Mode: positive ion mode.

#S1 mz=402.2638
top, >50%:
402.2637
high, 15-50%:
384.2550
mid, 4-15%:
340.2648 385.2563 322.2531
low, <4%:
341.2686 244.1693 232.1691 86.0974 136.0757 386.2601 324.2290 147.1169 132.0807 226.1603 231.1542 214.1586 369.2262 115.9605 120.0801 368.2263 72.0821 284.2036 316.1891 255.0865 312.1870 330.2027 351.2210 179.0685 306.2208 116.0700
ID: Likely formula C24H35NO4 ([M+H]+, ion C24H36NO4+). Eluted at 4.0 min.

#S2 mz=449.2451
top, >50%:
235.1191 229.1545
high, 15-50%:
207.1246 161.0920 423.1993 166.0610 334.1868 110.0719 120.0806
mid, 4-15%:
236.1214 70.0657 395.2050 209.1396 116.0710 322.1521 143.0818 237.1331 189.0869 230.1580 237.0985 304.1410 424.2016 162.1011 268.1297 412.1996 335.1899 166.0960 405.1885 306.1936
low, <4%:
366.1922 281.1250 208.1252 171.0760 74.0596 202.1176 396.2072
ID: Probably not a sample metabolite as such: magnesium adduct ion, MgC17H37N4O8+. Eluted at 4.0 min.

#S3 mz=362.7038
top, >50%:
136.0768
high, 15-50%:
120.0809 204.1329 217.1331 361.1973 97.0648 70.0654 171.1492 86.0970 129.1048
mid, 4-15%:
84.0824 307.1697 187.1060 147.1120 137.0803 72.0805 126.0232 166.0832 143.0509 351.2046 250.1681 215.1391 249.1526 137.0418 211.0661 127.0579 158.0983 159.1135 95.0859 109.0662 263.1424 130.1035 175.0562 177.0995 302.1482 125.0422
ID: Fragments with one fitting formula: 120.0809 C8H10N+, 97.0648 C6H9O+, 95.0859 C7H11+, 86.0970 C5H12N+, 72.0805 C4H10N+, 70.0654 C4H8N+. Eluted at 3.7 min.

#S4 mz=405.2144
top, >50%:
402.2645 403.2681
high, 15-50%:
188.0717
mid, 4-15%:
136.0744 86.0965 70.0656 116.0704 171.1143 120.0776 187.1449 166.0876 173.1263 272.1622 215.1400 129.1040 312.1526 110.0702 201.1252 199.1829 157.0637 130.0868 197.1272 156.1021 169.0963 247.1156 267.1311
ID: The ion is C20H29N4O5+. This scan alone may not settle the call. Some main peaks are unassigned, so the spectrum may be mixed. Eluted at 3.7 min.

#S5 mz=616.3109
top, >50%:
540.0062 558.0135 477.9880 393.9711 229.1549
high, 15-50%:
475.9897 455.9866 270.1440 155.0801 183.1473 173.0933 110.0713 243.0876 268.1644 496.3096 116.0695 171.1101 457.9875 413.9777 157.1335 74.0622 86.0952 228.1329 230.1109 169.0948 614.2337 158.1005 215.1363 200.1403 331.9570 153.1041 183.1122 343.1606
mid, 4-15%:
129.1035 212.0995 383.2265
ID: Fragments with one fitting formula: 157.1335 C8H17N2O+, 110.0713 C5H8N3+. Eluted at 4.1 min.

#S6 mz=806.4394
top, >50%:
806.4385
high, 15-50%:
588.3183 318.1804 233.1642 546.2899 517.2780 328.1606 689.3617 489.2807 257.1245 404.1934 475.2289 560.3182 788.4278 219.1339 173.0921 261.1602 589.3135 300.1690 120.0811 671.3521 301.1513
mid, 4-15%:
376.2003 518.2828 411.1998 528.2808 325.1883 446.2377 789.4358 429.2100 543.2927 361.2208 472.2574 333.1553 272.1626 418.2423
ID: Likely formula C37H59N9O11 ([M+H]+, ion C37H60N9O11+). Eluted at 3.7 min.
Peak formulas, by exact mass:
120.0811 C8H10N+
173.0921 C7H13N2O3+
219.1339 C9H19N2O4+
233.1642 C14H21N2O+
257.1245 C10H17N4O4+
261.1602 C15H21N2O2+
272.1626 C13H18N7+
300.1690 C13H18N9+
318.1804 C15H22N6O2+•
328.1606 C12H26NO9+
376.2003 C19H22N9+
411.1998 C17H27N6O6+
429.2100 C17H29N6O7+
472.2574 C26H36N2O6+•
517.2780 C25H37N6O6+
589.3135 C31H45N2O9+
689.3617 C32H49N8O9+ (loss of C5H11NO2)
806.4385 C37H60N9O11+ (precursor)

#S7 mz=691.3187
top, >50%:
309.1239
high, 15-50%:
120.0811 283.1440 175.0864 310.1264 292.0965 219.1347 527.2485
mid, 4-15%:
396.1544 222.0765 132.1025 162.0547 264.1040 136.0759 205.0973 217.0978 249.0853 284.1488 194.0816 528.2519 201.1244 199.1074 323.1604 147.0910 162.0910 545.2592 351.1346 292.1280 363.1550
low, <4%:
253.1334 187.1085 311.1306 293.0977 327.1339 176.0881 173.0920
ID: Best ion formula, uncertain: C33H47N4O12+. Eluted at 3.7 min.
Peak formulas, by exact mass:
120.0811 C8H10N+
132.1025 C6H14NO2+
136.0759 C8H10NO+
147.0910 C9H11N2+
162.0547 C9H8NO2+
162.0910 C10H12NO+
175.0864 C10H11N2O+
194.0816 C10H12NO3+
199.1074 C9H15N2O3+
201.1244 C9H17N2O3+
205.0973 C11H13N2O2+
217.0978 C12H13N2O2+
219.1347 C9H19N2O4+
222.0765 C11H12NO4+
283.1440 C17H19N2O2+
292.0965 C18H14NO3+
309.1239 C18H17N2O3+
323.1604 C16H23N2O5+
351.1346 C20H19N2O4+
363.1550 C18H23N2O6+
396.1544 C21H22N3O5+
527.2485 C26H39O11+ (loss of C7H8N4O)
545.2592 C26H41O12+ (loss of C7H6N4)

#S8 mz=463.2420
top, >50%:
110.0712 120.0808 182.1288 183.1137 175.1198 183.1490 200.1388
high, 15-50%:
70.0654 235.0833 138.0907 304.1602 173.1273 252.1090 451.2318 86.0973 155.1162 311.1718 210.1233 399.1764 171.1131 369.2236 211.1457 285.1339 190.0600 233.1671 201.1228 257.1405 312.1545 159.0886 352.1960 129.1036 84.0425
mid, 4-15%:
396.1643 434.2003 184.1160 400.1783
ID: Fragments with one fitting formula: 171.1131 C8H15N2O2+, 120.0808 C8H10N+, 110.0712 C5H8N3+, 70.0654 C4H8N+. Eluted at 3.8 min.

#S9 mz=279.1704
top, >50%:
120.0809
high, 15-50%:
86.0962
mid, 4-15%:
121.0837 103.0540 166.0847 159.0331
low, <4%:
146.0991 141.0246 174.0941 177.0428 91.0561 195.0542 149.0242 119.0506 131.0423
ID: [M+H]+ of C15H22N2O3; a weak lead is H-Phe-Leu-OH, CC(C)CC(NC(=O)C(N)Cc1ccccc1)C(=O)O or something close to it. Class: Carboxylic acids and derivatives. Eluted at 3.6 min.
Peak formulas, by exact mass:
86.0962 C5H12N+ (loss of C10H11NO3)
103.0540 C8H7+ (loss of C7H16N2O3)
120.0809 C8H10N+ (loss of C7H13NO3)

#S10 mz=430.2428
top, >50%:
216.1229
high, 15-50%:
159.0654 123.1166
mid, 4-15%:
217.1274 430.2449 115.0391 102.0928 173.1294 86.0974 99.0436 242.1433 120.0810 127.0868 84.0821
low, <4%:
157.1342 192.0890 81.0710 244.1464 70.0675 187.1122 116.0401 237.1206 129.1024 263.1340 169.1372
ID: [M+H]+ of C21H35NO8, probably COC(=O)CCC(=O)OCCN1C(C)(C)CC(OC(=O)CCC(=O)OC)CC1(C)C. Class: Carboxylic acids and derivatives. Eluted at 3.9 min.
Ranked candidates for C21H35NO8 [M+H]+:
COC(=O)CCC(=O)OCCN1C(C)(C)CC(OC(=O)CCC(=O)OC)CC1(C)C (76%)
not listed (24%)
Peak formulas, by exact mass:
86.0974 C5H12N+
99.0436 C5H7O2+
115.0391 C5H7O3+ (*C(=O)CCC(=O)OC)
120.0810 C8H10N+
123.1166 C9H15+
159.0654 C7H11O4+ (*CCOC(=O)CCC(=O)OC)
216.1229 C10H18NO4+
430.2449 C21H36NO8+ (precursor)

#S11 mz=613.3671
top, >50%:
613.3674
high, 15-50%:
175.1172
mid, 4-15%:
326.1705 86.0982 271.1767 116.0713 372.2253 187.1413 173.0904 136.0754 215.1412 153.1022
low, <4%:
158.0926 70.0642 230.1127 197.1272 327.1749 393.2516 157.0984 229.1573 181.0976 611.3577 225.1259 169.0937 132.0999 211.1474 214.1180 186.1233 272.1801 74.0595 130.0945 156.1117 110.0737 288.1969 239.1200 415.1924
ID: Likely formula C27H48N8O8 ([M+H]+, ion C27H49N8O8+). Class: Polypeptides. Eluted at 3.7 min.
Peak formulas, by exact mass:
70.0642 C4H8N+
74.0595 C3H8NO+
116.0713 C5H10NO2+
136.0754 C8H10NO+
153.1022 C8H13N2O+
158.0926 C6H12N3O2+
181.0976 C9H13N2O2+
186.1233 C8H16N3O2+
197.1272 C8H15N5O+•
211.1474 C16H19+
214.1180 C9H16N3O3+
215.1412 C13H17N3+•
225.1259 C14H15N3+•
229.1573 C14H19N3+•
230.1127 C7H14N6O3+•
271.1767 C12H23N4O3+
288.1969 C18H26NO2+
326.1705 C15H24N3O5+
372.2253 C16H30N5O5+
393.2516 C22H35NO5+•
613.3674 C27H49N8O8+ (precursor)

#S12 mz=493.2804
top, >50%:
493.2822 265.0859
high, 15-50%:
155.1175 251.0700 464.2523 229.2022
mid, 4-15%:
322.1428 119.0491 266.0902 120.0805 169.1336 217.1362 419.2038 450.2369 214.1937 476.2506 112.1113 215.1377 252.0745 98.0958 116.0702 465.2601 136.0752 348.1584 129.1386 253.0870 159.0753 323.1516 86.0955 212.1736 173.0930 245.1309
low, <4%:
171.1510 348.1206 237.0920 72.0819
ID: [M+H]+ of C28H36N4O4; a weak lead is O=C1CC2NCCCNCCCCN(CCCN1)C(=O)C1c3c(cccc32)OC1c1ccc(O)cc1 or something close to it. Eluted at 3.6 min.
Ranked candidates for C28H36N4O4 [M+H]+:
O=C1C2c3cc(ccc3OC2c2ccc(O)cc2)C2CC(O)=NCCCN1CCCCNCCCN2 (27%)
O=C1CC2NCCCNCCCCN(CCCN1)C(=O)C=Cc1ccc(O)c(c1)Oc1ccc2cc1 (15%)
O=C1CC2NCCCNCCCCN(CCCN1)C(=O)C1c3c(cccc32)OC1c1ccc(O)cc1 (14%)
not listed (44%)
Peak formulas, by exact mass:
98.0958 C6H12N+
112.1113 C7H14N+
116.0702 C5H10NO2+
119.0491 C8H7O+
120.0805 C8H10N+
129.1386 C7H17N2+
136.0752 C8H10NO+
155.1175 C8H15N2O+
169.1336 C9H17N2O+
173.0930 C7H13N2O3+
229.2022 C11H25N4O+
237.0920 C16H13O2+
251.0700 C16H11O3+
253.0870 C16H13O3+
265.0859 C17H13O3+
322.1428 C18H18N4O2+•
493.2822 C28H37N4O4+ (precursor)

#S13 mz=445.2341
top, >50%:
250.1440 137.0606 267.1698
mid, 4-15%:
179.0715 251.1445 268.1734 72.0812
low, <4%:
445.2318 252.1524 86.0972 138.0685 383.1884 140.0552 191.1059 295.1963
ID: [M+H]+ of C24H32N2O6; best candidate, uncertain: JBIR-94, COc1cc(CCC(=O)NCCCCNC(=O)CCc2ccc(O)c(OC)c2)ccc1O. Class: Phenols. Eluted at 4.2 min.
Ranked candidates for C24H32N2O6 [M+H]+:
JBIR-94, COc1cc(CCC(=O)NCCCCNC(=O)CCc2ccc(O)c(OC)c2)ccc1O (69%)
not listed (31%)
Peak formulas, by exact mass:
72.0812 C4H10N+
137.0606 C8H9O2+
250.1440 C14H20NO3+ (loss of C10H13NO3)
267.1698 C14H23N2O3+ (loss of C10H10O3)
445.2318 C24H33N2O6+ (precursor)

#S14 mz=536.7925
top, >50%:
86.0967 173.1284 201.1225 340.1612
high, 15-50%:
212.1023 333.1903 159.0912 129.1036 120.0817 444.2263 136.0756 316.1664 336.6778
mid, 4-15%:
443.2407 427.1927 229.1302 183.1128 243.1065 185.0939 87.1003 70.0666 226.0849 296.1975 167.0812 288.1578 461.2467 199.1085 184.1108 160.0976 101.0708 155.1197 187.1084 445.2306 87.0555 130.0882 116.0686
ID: Fragments with one fitting formula: 173.1284 C8H17N2O2+, 167.0812 C8H11N2O2+, 136.0756 C8H10NO+, 101.0708 C4H9N2O+, 87.0555 C3H7N2O+, 86.0967 C5H12N+. Eluted at 3.8 min.

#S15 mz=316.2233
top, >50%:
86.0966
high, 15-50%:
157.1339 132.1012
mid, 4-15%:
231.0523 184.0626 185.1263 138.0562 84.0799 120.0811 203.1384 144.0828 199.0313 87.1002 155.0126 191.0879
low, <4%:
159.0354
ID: Best ion formula, uncertain: C15H30N3O4+. This scan alone may not settle the call. Eluted at 3.7 min.
Peak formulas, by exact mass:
84.0799 C5H10N+
86.0966 C5H12N+
120.0811 C8H10N+ (loss of C7H20N2O4)
132.1012 C6H14NO2+ (loss of C9H16N2O2)
157.1339 C8H17N2O+ (loss of C7H13NO3)
203.1384 C9H19N2O3+ (loss of C6H11NO)

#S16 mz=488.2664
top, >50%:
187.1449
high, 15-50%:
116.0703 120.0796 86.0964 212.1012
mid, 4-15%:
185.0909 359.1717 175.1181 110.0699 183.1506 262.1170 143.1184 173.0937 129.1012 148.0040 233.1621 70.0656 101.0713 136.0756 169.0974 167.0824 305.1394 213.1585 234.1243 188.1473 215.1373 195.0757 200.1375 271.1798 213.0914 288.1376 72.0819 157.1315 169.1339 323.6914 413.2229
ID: Fragments with one fitting formula: 169.1339 C9H17N2O+, 169.0974 C8H13N2O2+, 143.1184 C7H15N2O+, 136.0756 C8H10NO+, 116.0703 C5H10NO2+, 101.0713 C4H9N2O+, 86.0964 C5H12N+, 70.0656 C4H8N+. Eluted at 3.7 min.

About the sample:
Source: Acinonyx jubatus
MS platform: maXis
Preparation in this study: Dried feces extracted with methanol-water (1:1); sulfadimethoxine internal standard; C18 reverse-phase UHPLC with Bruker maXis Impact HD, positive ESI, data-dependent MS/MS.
Treatment: diet change to new meat diet
Method: C18 positive ESI maXis
Health: healthy
Material: feces
Time: Pre-transition
Title: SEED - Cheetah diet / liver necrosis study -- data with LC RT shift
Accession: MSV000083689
